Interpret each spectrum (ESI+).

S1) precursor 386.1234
114.0548:15[C5H8NO2+] 121.0281:13[C7H5O2+] 124.0756:26[C7H10NO+] 147.0437:12[C9H7O2+] 177.0181:17[C9H5O4+] 179.0336:16[C9H7O4+] 180.1016:84[C10H14NO2+] 181.1051:34 203.0338:18[C11H7O4+] 220.0601:21[C11H10NO4+] 266.0653:34[C12H12NO6+] 303.1698:16 304.1727:22 386.1224:100[C20H20NO7+ precursor]
ID: Likely formula C20H19NO7 ([M+H]+, ion C20H20NO7+). This scan alone may not settle the call. Elutes at 268 s.
Chance of each structure for C20H19NO7 [M+H]+: O=C1CC(c2ccc(O)cc2)Oc2cc(O)c(C3CCC(C(=O)O)N3)c(O)c21 (in silico) 0.12; something else 0.88

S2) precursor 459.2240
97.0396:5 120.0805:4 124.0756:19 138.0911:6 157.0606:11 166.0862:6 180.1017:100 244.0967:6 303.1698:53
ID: Formula candidates: C23H31N4O6+ 0.53. If right, neutral C23H30N4O6, [M+H]+. Assuming C23H31N4O6+: assigned ions: 303.1698 C17H23N2O3+, 244.0967 C14H14NO3+, 180.1017 C10H14NO2+, 166.0862 C9H12NO2+, 157.0606 C6H9N2O3+, 138.0911 C8H12NO+, 124.0756 C7H10NO+, 120.0805 C8H10N+, 97.0396 C4H5N2O+. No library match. Elutes at 274 s.

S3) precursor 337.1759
96.0807:5[C6H10N+] 124.0756:21[C7H10NO+] 136.0756:53[C8H10NO+] 164.0704:100[C9H10NO2+] 182.0810:83[C9H12NO3+]
ID: Best ion formula, uncertain: C17H25N2O5+. This ion alone may not settle the call. Elutes at 275 s.

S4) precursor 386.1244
72.0808:35[C4H10N+] 107.0489:42[C7H7O+] 114.0549:17[C5H8NO2+] 122.0268:14 131.0853:13[C10H11+] 177.0183:17[C9H5O4+] 179.0336:15[C9H7O4+] 203.0338:22[C11H7O4+] 205.0493:12[C11H9O4+] 220.0606:18[C11H10NO4+] 220.1329:30 237.1597:20 266.0657:43[C12H12NO6+] 386.1224:100[C20H20NO7+ precursor]
ID: Best ion formula, uncertain: C20H20NO7+. This scan alone may not settle the call. Elutes at 263 s.

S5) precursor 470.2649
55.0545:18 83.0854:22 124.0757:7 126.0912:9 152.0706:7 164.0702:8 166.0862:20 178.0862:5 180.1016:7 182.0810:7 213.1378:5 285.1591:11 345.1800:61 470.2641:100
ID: Formula candidates: C26H36N3O5+ 0.50. Assuming C26H36N3O5+: fragments: 345.1800 C19H25N2O4+, 285.1591 C17H21N2O2+, 213.1378 C14H17N2+, 182.0810 C9H12NO3+, 180.1016 C10H14NO2+, 178.0862 C10H12NO2+, 166.0862 C9H12NO2+, 164.0702 C9H10NO2+, 152.0706 C8H10NO2+, 126.0912 C7H12NO+, 124.0757 C7H10NO+, 83.0854 C6H11+, 55.0545 C4H7+. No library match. Elutes at 279 s.

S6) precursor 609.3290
70.0651:12[C4H8N+] 84.0808:8[C5H10N+] 86.0965:16[C5H12N+] 136.0756:14[C8H10NO+] 164.0702:16[C9H10NO2+] 180.1013:9[C10H14NO2+] 211.1228:17[C14H15N2+] 212.1308:9[C14H16N2+•] 225.1386:11[C15H17N2+] 271.1444:13[C16H19N2O2+] 285.1594:37[C17H21N2O2+] 343.1643:58[C19H23N2O4+] 344.1722:92[C19H24N2O4+•] 609.3276:100[C33H45N4O7+ precursor]
ID: Best ion formula, uncertain: C33H45N4O7+. Elutes at 270 s.

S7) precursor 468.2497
110.0711:6[C5H8N3+] 211.1226:18[C14H15N2+] 212.1304:9 225.1382:10[C15H17N2+] 269.1275:9[C16H17N2O2+] 270.1362:10[C16H18N2O2+•] 271.1430:8[C16H19N2O2+] 283.1440:5[C17H19N2O2+] 285.1593:43[C17H21N2O2+] 343.1646:19[C19H23N2O4+] 344.1723:100[C19H24N2O4+•] 468.2484:76[C26H34N3O5+ precursor]
ID: Best ion formula, uncertain: C26H34N3O5+. This spectrum alone may not be enough to confirm it. Elutes at 276 s.

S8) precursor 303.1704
96.0807:5[C6H10N+] 120.0807:8[C8H10N+] 121.0885:6 124.0756:27[C7H10NO+] 138.0913:8[C8H12NO+] 180.1017:100[C10H14NO2+] 229.1333:8[C14H17N2O+ loss of C3H6O2] 257.1278:22[C15H17N2O2+ loss of C2H6O] 285.1230:6 303.1699:8[C17H23N2O3+ precursor]
ID: Best ion formula, uncertain: C17H23N2O3+. Elutes at 279 s.

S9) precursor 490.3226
59.0493:100[C3H7O+] 70.0651:14 84.0807:6 86.0964:13 87.0440:5[C4H7O2+] 89.0596:70[C4H9O2+] 103.0752:77[C5H11O2+] 133.0857:44[C6H13O3+] 147.1017:33[C7H15O3+] 177.1119:19[C8H17O4+] 263.1383:4 473.2945:24[C21H45O11+ loss of NH3] 490.3213:6[C21H48NO11+ precursor]
ID: [M+NH4]+ of C21H44O11, probably COCCOCCOCCOCCOCCOCCOCCOCCOCCOCCO. Elutes at 269 s.
Chance of each structure for C21H44O11 [M+NH4]+: COCCOCCOCCOCCOCCOCCOCCOCCOCCOCCO 0.73; something else 0.27

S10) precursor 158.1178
55.0544:5[C4H7+] 55.9346:14 56.0496:41[C3H6N+] 69.0699:23[C5H9+ loss of C3H7NO2] 70.0650:12[C4H8N+ loss of C4H8O2] 83.0854:5[C6H11+ loss of C2H5NO2] 86.0963:39[C5H12N+ loss of C3H4O2] 102.0548:23[C4H8NO2+ loss of C4H8] 112.1119:100[C7H14N+ loss of CH2O2] 128.9505:12 130.0649:4 130.1225:7[C7H16NO+ loss of CO] 146.9609:6 158.1172:20[C8H16NO2+ precursor]
ID: Likely formula C8H15NO2 ([M+H]+, ion C8H16NO2+). Elutes at 265 s.
Chance of each structure for C8H15NO2 [M+H]+: 2-methyl-4-(2-methylpropyl)-1,3-oxazolidin-5-one, CC(C)CC1NC(C)OC1=O 0.08; 2-(ethenylamino)-4-methylpentanoic acid, C=CNC(CC(C)C)C(=O)O 0.05; something else 0.87

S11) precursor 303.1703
96.0805:7[C6H10N+] 120.0806:8[C8H10N+] 121.0882:7 124.0756:33[C7H10NO+] 138.0912:12[C8H12NO+] 180.1017:100[C10H14NO2+] 201.1385:5[C13H17N2+] 229.1331:27[C14H17N2O+ loss of C3H6O2] 257.1279:85[C15H17N2O2+ loss of C2H6O] 259.1443:4[C15H19N2O2+ loss of C2H4O] 285.1229:17 303.1695:9[C17H23N2O3+ precursor]
ID: Best ion formula, uncertain: C17H23N2O3+. Elutes at 275 s.

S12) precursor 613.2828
70.0651:18[C4H8N+] 86.0964:15[C5H12N+] 126.0219:64[C2H8NO3S+] 159.1166:11[C12H15+] 208.0640:13[C7H14NO4S+] 209.1320:12 213.1634:13[C16H21+] 227.1428:11[C16H19O+] 319.2419:16 337.2520:28 462.2664:100 480.2776:56 498.2872:41 516.2983:18[C26H46NO7S+ loss of H3NO3S]
ID: Composition C26H49N2O10S2+; not identified further. Elutes at 283 s.

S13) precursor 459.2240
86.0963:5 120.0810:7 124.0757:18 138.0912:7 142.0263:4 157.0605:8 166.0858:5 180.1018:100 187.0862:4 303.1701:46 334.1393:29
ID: By mass alone: 157.0605 C6H9N2O3+, 138.0912 C8H12NO+, 124.0757 C7H10NO+, 120.0810 C8H10N+, 86.0963 C5H12N+. Formula candidates: C23H31N4O6+ 0.44. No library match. Elutes at 283 s.

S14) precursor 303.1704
96.0806:7[C6H10N+] 120.0807:9[C8H10N+] 121.0885:7 124.0756:28[C7H10NO+] 138.0911:9[C8H12NO+] 180.1017:100[C10H14NO2+] 229.1332:10[C14H17N2O+ loss of C3H6O2] 243.1124:9[C14H15N2O2+ loss of C3H8O] 257.1279:28[C15H17N2O2+ loss of C2H6O] 285.1228:34 303.1699:8[C17H23N2O3+ precursor]
ID: Best ion formula, uncertain: C17H23N2O3+. Elutes at 267 s.

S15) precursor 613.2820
70.0651:13[C4H8N+] 86.0964:23[C5H12N+] 126.0218:70[C2H8NO3S+] 208.0636:15[C7H14NO4S+] 209.1324:15 227.1430:12[C16H19O+] 319.2408:16 337.2519:35 345.1763:19[C13H29O10+] 462.2664:100 480.2764:56 498.2872:37 516.2990:17[C26H46NO7S+ loss of H3NO3S] 594.3340:15
ID: Composition C26H49N2O10S2+; not identified further. Likely class: Steroids and steroid derivatives. Elutes at 279 s.

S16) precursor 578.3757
59.0493:85[C3H7O+] 70.0651:9 86.0964:16 89.0596:64[C4H9O2+] 103.0752:68[C5H11O2+] 120.0807:12 133.0858:50[C6H13O3+] 137.0596:100[C8H9O2+] 147.1013:27[C7H15O3+] 167.0699:29[C9H11O3+] 177.1118:12[C8H17O4+] 181.0857:9[C10H13O3+] 561.3434:8 578.3708:11[C25H56NO13+ precursor]
ID: [M+NH4]+ of C25H52O13; best candidate, uncertain: COCCOCCOCCOCCOCCOCCOCCOCCOCCOCCOCCOCCO. Likely class: Organooxygen compounds. Elutes at 279 s.
Chance of each structure for C25H52O13 [M+NH4]+: COCCOCCOCCOCCOCCOCCOCCOCCOCCOCCOCCOCCO 0.69; something else 0.31

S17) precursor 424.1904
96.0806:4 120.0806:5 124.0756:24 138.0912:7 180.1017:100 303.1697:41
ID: By mass alone: 138.0912 C8H12NO+, 124.0756 C7H10NO+. Formula candidates: C20H30N3O5S+ 0.32. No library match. Elutes at 263 s.

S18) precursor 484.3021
55.0544:4[C4H7+] 67.0543:3[C5H7+] 81.0698:4[C6H9+] 83.0601:8[C4H7N2+] 83.0852:3[C6H11+] 84.0809:4[C5H10N+] 95.0603:10[C5H7N2+] 110.0711:66[C5H8N3+] 112.0867:4[C5H10N3+] 156.0764:17[C6H10N3O2+] 420.2849:7[C23H38N3O4+ loss of CH2O2 + H2O] 438.2958:13[C23H40N3O5+ loss of CH2O2] 466.2902:7[C24H40N3O6+ loss of H2O] 484.3011:100[C24H42N3O7+ precursor]
ID: Likely formula C24H41N3O7 ([M+H]+, ion C24H42N3O7+). This scan alone may not settle the call. Elutes at 280 s.

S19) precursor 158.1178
55.9346:10 56.0497:47[C3H6N+] 69.0699:22[C5H9+ loss of C3H7NO2] 70.0652:10[C4H8N+ loss of C4H8O2] 72.9369:6 86.0963:43[C5H12N+ loss of C3H4O2] 102.0549:26[C4H8NO2+ loss of C4H8] 112.1120:100[C7H14N+ loss of CH2O2] 128.9508:8 130.1226:6[C7H16NO+ loss of CO] 146.9610:4 158.1177:16[C8H16NO2+ precursor]
ID: Likely formula C8H15NO2 ([M+H]+, ion C8H16NO2+). Elutes at 268 s.
Chance of each structure for C8H15NO2 [M+H]+: 2-(ethenylamino)-4-methylpentanoic acid, C=CNC(CC(C)C)C(=O)O 0.13; 2-methyl-4-(2-methylpropyl)-1,3-oxazolidin-5-one, CC(C)CC1NC(C)OC1=O 0.04; something else 0.83

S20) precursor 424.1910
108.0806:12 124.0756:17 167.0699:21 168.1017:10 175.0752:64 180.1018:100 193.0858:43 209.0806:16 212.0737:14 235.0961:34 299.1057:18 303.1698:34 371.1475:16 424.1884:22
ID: By mass alone: 124.0756 C7H10NO+, 108.0806 C7H10N+. No formula scored well. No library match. Elutes at 272 s.

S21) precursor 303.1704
96.0807:6[C6H10N+] 108.0806:5[C7H10N+] 120.0807:11[C8H10N+] 121.0886:6 124.0757:30[C7H10NO+] 137.0596:4[C8H9O2+] 138.0912:10[C8H12NO+] 180.1017:100[C10H14NO2+] 229.1331:18[C14H17N2O+ loss of C3H6O2] 243.1485:4[C15H19N2O+ loss of C2H4O2] 257.1280:45[C15H17N2O2+ loss of C2H6O] 285.1230:18 303.1698:12[C17H23N2O3+ precursor]
ID: Best ion formula, uncertain: C17H23N2O3+. Elutes at 271 s.

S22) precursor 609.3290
70.0651:10[C4H8N+] 89.0596:8 136.0755:12[C8H10NO+] 164.0703:13[C9H10NO2+] 211.1224:14[C14H15N2+] 212.1303:9 225.1383:10[C15H17N2+] 271.1433:10[C16H19N2O2+] 285.1591:34[C17H21N2O2+] 343.1643:45[C19H23N2O4+] 344.1721:90[C19H24N2O4+•] 468.2487:15[C26H34N3O5+] 485.2509:9 609.3265:100[C33H45N4O7+ precursor]
ID: Best ion formula, uncertain: C33H45N4O7+. Elutes at 266 s.

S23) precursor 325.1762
55.0544:8[C4H7+] 83.0854:11[C6H11+] 126.0912:12[C7H12NO+] 136.0756:64[C8H10NO+] 164.0704:100[C9H10NO2+] 182.0810:80[C9H12NO3+]
ID: Best ion formula, uncertain: C16H25N2O5+. This ion alone may not settle the call. Elutes at 265 s.

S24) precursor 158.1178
55.9345:6 56.0497:43[C3H6N+] 69.0698:20[C5H9+ loss of C3H7NO2] 70.0651:8[C4H8N+ loss of C4H8O2] 86.0963:42[C5H12N+ loss of C3H4O2] 102.0548:21[C4H8NO2+ loss of C4H8] 112.1120:100[C7H14N+ loss of CH2O2] 128.9506:6 130.1227:5[C7H16NO+ loss of CO] 158.1175:18[C8H16NO2+ precursor]
ID: Likely formula C8H15NO2 ([M+H]+, ion C8H16NO2+). Elutes at 281 s.
Chance of each structure for C8H15NO2 [M+H]+: 2-(ethenylamino)-4-methylpentanoic acid, C=CNC(CC(C)C)C(=O)O 0.13; 2-methyl-4-(2-methylpropyl)-1,3-oxazolidin-5-one, CC(C)CC1NC(C)OC1=O 0.04; something else 0.83

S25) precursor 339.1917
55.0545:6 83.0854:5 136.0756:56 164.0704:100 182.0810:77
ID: Formula candidates: C17H27N2O5+ 0.77. If right, neutral C17H26N2O5, [M+H]+. Assuming C17H27N2O5+: main product ions: 182.0810 C9H12NO3+, 164.0704 C9H10NO2+, 136.0756 C8H10NO+, 83.0854 C6H11+, 55.0545 C4H7+. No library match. Elutes at 281 s.

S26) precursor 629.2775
70.0651:15[C4H8N+] 86.0964:22[C5H12N+] 126.0218:55[C2H8NO3S+] 145.1012:13[C11H13+] 159.1167:14[C12H15+] 197.1327:17[C15H17+] 213.1637:10[C16H21+] 253.1951:13[C19H25+] 307.2413:21 335.2366:12 478.2617:100 496.2724:35 514.2837:34 532.2922:20[C26H46NO8S+ loss of H3NO3S]
ID: Likely formula C26H45NO11S2 ([M+NH4]+, ion C26H49N2O11S2+). Likely class: Steroids and steroid derivatives. Elutes at 283 s.

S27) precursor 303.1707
96.0807:7[C6H10N+] 120.0806:9[C8H10N+] 121.0885:7 124.0756:27[C7H10NO+] 138.0912:9[C8H12NO+] 180.1017:100[C10H14NO2+] 229.1334:6[C14H17N2O+ loss of C3H6O2] 257.1279:19[C15H17N2O2+ loss of C2H6O] 285.1231:5 303.1699:7[C17H23N2O3+ precursor]
ID: Best ion formula, uncertain: C17H23N2O3+. Elutes at 282 s.

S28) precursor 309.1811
55.0544:54[C4H7+] 83.0854:87[C6H11+] 95.0854:5[C7H11+] 126.0912:100[C7H12NO+] 138.0912:19[C8H12NO+] 166.0861:55[C9H12NO2+] 184.0966:19[C9H14NO3+] 291.1697:73[C16H23N2O3+ loss of H2O] 309.1804:12[C16H25N2O4+ precursor]
ID: Best ion formula, uncertain: C16H25N2O4+. This spectrum alone may not be enough to confirm it. Elutes at 270 s.

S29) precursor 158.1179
55.9346:9 56.0497:45[C3H6N+] 69.0698:22[C5H9+ loss of C3H7NO2] 70.0650:9[C4H8N+ loss of C4H8O2] 86.0963:37[C5H12N+ loss of C3H4O2] 102.0548:24[C4H8NO2+ loss of C4H8] 112.1120:100[C7H14N+ loss of CH2O2] 128.9506:8 130.1227:8[C7H16NO+ loss of CO] 135.9452:4 146.9613:4 158.1176:19[C8H16NO2+ precursor]
ID: Likely formula C8H15NO2 ([M+H]+, ion C8H16NO2+). Elutes at 273 s.
Chance of each structure for C8H15NO2 [M+H]+: 2-(ethenylamino)-4-methylpentanoic acid, C=CNC(CC(C)C)C(=O)O 0.13; 2-methyl-4-(2-methylpropyl)-1,3-oxazolidin-5-one, CC(C)CC1NC(C)OC1=O 0.04; something else 0.83

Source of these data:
Sample origin: Mus musculus
Mass spectrometer: Q Exactive
Title: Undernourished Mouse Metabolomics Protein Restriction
